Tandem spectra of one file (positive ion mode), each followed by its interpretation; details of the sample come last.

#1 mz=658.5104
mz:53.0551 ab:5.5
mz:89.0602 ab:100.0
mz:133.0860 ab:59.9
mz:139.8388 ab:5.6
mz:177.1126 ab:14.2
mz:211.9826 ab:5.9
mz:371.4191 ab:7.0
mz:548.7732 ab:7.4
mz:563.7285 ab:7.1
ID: Ion C33H72NO11+, likely [M+NH4]+ of C33H68O11; structure open. Confidence 0.76. Retention 12.1 min.
Peak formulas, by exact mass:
- 89.0602: C4H9O2+
- 133.0860: C6H13O3+
- 177.1126: C8H17O4+
Structure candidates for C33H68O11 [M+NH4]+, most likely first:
- C13-Alcohol-10-ethoxylate, CCCCCCCCCCCCCOCCOCCOCCOCCOCCOCCOCCOCCOCCOCCO, p=11%
- CCCCCCCCCCCC(C)OCCOCCOCCOCCOCCOCCOCCOCCOCCOCCO, p=11%
- CC(C)CCCCCCCCCCOCCOCCOCCOCCOCCOCCOCCOCCOCCOCCO, p=5%
- not listed, p=73%

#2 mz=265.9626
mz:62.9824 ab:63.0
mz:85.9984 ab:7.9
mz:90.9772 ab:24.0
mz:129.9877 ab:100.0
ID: Reads as inorganic or metal-containing ion. Confidence 0.80. Retention 12.2 min.

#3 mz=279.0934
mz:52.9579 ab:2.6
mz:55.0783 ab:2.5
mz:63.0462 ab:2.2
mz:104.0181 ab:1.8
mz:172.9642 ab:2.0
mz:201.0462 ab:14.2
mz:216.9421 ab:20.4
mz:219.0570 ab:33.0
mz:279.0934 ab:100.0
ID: Best ion formula, uncertain: C18H16OP+. Retention 12.2 min.

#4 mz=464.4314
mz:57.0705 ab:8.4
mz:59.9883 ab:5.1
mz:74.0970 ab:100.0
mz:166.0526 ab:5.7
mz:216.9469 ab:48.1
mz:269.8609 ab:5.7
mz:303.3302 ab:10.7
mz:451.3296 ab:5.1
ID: Fragments with one fitting formula: 74.0970 C4H12N+, 57.0705 C4H9+. Retention 12.3 min.

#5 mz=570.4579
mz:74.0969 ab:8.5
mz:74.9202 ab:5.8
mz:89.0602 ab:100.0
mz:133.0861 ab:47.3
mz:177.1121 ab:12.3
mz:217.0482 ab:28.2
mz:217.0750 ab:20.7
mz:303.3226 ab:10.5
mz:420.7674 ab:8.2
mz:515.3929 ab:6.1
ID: Best ion formula, uncertain: C29H64NO9+. Class: Organooxygen compounds. This scan alone may not settle the call. Confidence 0.82. Retention 12.4 min.
Peak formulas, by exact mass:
- 89.0602: C4H9O2+
- 133.0861: C6H13O3+
- 177.1121: C8H17O4+
Structure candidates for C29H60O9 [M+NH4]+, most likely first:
- CCCCCCCCCCCCCOCCOCCOCCOCCOCCOCCOCCOCCO, p=14%
- not listed, p=86%

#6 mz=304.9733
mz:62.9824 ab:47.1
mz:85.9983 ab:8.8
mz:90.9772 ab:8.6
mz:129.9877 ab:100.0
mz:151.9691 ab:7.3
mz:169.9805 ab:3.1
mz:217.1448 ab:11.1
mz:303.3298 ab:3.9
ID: Reads as inorganic or metal-containing ion. Confidence 0.80. Retention 12.7 min.

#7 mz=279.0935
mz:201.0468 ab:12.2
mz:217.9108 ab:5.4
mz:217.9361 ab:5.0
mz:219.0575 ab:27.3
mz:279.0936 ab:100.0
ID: Triphenylphosphine oxide, O=P(c1ccccc1)(c1ccccc1)c1ccccc1; C18H15OP, [M+H]+. No standard was run. Retention 12.8 min.

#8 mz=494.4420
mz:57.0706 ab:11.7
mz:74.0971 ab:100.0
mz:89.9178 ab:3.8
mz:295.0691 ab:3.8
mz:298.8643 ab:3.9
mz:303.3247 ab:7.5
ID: Fragments with one fitting formula: 74.0971 C4H12N+, 57.0706 C4H9+. Retention 12.9 min.

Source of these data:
Mass spectrometer: Q Exactive HF
Preparation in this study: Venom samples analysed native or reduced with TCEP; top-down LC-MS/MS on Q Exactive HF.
Study design: Top-down proteomics of venoms from twelve Turkish viper species. Each venom was analysed native and after reduction with TCEP to characterise venom proteoforms including disulfide-bonded ones.
Run type: pooled QC
Project: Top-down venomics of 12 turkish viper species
